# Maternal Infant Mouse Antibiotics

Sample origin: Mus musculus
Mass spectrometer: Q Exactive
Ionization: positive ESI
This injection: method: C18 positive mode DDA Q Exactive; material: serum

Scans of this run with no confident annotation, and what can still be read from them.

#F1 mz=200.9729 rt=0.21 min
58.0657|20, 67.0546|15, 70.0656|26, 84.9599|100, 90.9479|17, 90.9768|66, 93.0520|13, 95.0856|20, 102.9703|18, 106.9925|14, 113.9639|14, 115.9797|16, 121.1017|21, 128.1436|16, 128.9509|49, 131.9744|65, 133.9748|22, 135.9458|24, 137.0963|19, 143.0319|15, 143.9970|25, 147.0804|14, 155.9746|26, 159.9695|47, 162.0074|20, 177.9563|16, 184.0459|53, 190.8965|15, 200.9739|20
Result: Likely inorganic or metal-containing ion. This scan alone may not settle the call. (p = 0.78)

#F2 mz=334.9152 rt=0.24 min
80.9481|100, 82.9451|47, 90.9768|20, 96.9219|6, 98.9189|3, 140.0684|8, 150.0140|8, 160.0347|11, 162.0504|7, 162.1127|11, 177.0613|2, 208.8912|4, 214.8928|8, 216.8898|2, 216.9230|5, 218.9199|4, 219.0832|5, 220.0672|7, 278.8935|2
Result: Likely inorganic or metal-containing ion. (p = 0.80)

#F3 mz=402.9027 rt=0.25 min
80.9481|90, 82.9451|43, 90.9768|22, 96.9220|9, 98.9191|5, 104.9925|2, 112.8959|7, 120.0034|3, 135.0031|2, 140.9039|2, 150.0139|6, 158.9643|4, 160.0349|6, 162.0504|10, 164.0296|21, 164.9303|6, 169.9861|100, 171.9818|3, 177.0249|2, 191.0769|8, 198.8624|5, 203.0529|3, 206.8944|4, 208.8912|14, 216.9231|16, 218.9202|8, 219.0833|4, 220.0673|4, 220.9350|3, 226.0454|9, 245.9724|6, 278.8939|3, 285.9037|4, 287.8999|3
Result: Likely inorganic or metal-containing ion. (p = 0.80)

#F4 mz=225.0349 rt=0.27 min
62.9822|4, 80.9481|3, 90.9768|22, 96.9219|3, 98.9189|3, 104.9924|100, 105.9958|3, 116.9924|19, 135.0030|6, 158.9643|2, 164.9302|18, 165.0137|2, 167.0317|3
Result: Formula candidates: C7H14O4PS+ (55% of fragment height).

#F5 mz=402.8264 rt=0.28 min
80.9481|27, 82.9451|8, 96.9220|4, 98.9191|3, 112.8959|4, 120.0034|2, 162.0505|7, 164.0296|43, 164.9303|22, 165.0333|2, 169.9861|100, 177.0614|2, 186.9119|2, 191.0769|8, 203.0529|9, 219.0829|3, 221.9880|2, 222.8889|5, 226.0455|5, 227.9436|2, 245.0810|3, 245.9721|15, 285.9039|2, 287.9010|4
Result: Likely inorganic or metal-containing ion. (p = 0.80)

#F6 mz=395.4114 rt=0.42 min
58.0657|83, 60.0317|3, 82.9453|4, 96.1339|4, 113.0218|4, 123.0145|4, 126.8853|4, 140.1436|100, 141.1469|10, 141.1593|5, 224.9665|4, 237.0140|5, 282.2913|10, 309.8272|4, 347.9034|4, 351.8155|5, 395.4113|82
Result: By mass alone: 140.1436 C9H18N+, 58.0657 C3H8N+. Formula candidates: C24H51N4+ (45% of fragment height).

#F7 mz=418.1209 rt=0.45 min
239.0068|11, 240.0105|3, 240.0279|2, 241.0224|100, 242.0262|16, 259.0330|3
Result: Unknown.

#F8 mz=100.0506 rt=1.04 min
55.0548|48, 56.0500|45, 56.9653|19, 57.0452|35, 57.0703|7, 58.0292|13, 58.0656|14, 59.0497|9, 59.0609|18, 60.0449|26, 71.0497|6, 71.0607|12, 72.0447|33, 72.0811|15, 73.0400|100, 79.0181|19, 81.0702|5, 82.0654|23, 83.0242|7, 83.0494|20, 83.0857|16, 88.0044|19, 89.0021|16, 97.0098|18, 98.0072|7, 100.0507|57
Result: Ion C3H6N3O+, likely [M+H]+ of C3H5N3O; structure open.

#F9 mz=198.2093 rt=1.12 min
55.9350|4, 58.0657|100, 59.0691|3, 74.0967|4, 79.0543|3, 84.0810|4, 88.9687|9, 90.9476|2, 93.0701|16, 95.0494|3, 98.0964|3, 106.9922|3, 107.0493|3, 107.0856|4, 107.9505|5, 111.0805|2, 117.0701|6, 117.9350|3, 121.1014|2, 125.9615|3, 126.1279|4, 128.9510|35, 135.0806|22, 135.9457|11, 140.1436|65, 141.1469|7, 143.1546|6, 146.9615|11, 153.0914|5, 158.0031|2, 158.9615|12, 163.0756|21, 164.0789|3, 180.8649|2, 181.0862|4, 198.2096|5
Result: By mass alone: 143.1546 C8H19N2+, 140.1436 C9H18N+.

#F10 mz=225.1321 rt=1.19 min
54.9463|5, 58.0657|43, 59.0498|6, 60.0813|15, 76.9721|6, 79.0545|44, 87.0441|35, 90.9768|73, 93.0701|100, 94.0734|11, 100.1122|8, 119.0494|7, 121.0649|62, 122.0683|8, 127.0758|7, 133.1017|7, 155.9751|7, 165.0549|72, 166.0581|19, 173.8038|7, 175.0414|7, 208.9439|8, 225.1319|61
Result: Tentative composition C12H18NO3+. The selected precursor is its M+1 isotope peak. (p = 0.77)

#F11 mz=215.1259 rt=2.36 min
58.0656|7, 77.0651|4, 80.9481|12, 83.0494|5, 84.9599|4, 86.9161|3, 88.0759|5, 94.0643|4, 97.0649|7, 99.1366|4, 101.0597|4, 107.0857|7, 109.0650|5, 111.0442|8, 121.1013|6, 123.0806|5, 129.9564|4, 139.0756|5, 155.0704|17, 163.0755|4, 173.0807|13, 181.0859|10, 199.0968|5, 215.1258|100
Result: By mass alone: 155.0704 C8H11O3+, 139.0756 C8H11O2+, 101.0597 C5H9O2+, 97.0649 C6H9O+, 58.0656 C3H8N+.

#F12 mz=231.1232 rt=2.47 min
58.0657|11, 59.0496|9 (C3H7O+), 60.0812|9, 67.0548|8 (C5H7+), 81.0701|19 (C6H9+), 84.9600|9, 85.0649|10 (C5H9O+), 87.0442|35 (C4H7O2+), 93.0700|10 (C7H9+), 97.0649|10 (C6H9O+), 109.0650|29 (C7H9O+), 109.1014|9 (C8H13+), 111.0443|9 (C6H7O2+), 111.0806|14 (C7H11O+), 113.0599|25 (C6H9O2+), 115.0391|33 (C5H7O3+), 119.0494|8 (C8H7O+), 123.0806|26 (C8H11O+), 127.0755|26 (C7H11O2+), 130.0652|62, 137.0600|100 (C8H9O2+ (C3H10O3 lost)), 139.0756|13 (C8H11O2+ (C3H8O3 lost)), 144.1387|41, 155.0703|53 (C8H11O3+ (C3H8O2 lost)), 164.9206|11, 164.9304|15, 167.1068|8 (C10H15O2+ (CH2O2 + H2O lost)), 173.0810|83 (C8H13O4+ (C3H6O lost)), 177.0911|10 (C11H13O2+ (3 H2O lost)), 181.1336|13, 195.1013|10 (C11H15O3+ (2 H2O lost)), 197.1172|10, 208.9548|16, 213.1125|34 (C11H17O4+ (H2O lost)), 221.8600|8, 231.1231|21 (precursor)
Result: Ion C11H19O5+, likely [M+H]+ of C11H18O5; structure open. (p = 0.76)

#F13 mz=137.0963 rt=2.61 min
56.9654|5, 57.0705|11 (C4H9+ (C5H4O lost)), 60.0603|5, 67.0546|19 (C5H7+ (C4H6O lost)), 69.0704|6 (C5H9+ (C4H4O lost)), 70.8862|5, 72.9375|12, 74.8757|4, 78.9662|5, 81.0701|100 (C6H9+ (C3H4O lost)), 82.0734|7, 89.8717|5, 91.0544|17 (C7H7+ (C2H6O lost)), 93.0700|5 (C7H9+ (C2H4O lost)), 95.0857|79 (C7H11+ (C2H2O lost)), 96.0444|6, 96.0891|8, 99.1044|5, 108.9123|5, 110.0602|12, 111.9686|7, 113.9641|27, 128.9509|13, 137.0965|33 (precursor)
Result: Ion C9H13O+, likely [M+H]+ of C9H12O; structure open. This scan alone may not settle the call. (p = 0.89)

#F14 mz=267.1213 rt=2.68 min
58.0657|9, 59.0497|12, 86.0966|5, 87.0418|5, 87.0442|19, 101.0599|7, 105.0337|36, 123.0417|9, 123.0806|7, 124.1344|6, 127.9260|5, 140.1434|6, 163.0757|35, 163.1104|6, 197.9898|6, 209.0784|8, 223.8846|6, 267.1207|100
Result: By mass alone: 123.0806 C8H11O+, 101.0599 C5H9O2+, 87.0442 C4H7O2+, 86.0966 C5H12N+, 59.0497 C3H7O+, 58.0657 C3H8N+.

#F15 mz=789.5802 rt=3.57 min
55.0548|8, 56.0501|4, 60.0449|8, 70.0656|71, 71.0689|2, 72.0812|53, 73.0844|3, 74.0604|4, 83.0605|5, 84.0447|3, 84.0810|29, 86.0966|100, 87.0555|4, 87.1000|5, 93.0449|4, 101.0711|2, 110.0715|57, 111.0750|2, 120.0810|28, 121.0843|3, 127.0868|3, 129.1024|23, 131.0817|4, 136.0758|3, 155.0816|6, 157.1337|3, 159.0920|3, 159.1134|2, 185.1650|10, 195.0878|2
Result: By mass alone: 155.0816 C7H11N2O2+, 129.1024 C6H13N2O+, 120.0810 C8H10N+, 110.0715 C5H8N3+, 86.0966 C5H12N+, 84.0810 C5H10N+, 72.0812 C4H10N+, 70.0656 C4H8N+, 60.0449 C2H6NO+. Often a marker: 120.0810 (phenylalanine immonium), 110.0715 (histidine immonium), 86.0966 (leucine or isoleucine immonium); isomers are possible.

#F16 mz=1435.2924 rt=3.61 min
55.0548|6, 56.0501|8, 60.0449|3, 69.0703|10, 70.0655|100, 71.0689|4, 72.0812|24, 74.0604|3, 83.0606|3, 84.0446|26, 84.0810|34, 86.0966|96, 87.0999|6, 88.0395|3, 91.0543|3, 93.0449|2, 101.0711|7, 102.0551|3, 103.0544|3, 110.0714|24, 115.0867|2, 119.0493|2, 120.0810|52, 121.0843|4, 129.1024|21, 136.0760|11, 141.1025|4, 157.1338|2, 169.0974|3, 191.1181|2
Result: By mass alone: 136.0760 C8H10NO+, 129.1024 C6H13N2O+, 120.0810 C8H10N+, 110.0714 C5H8N3+, 101.0711 C4H9N2O+, 86.0966 C5H12N+, 84.0810 C5H10N+, 84.0446 C4H6NO+, 72.0812 C4H10N+, 70.0655 C4H8N+, 69.0703 C5H9+. Often a marker: 120.0810 (phenylalanine immonium), 110.0714 (histidine immonium), 86.0966 (leucine or isoleucine immonium); isomers are possible.
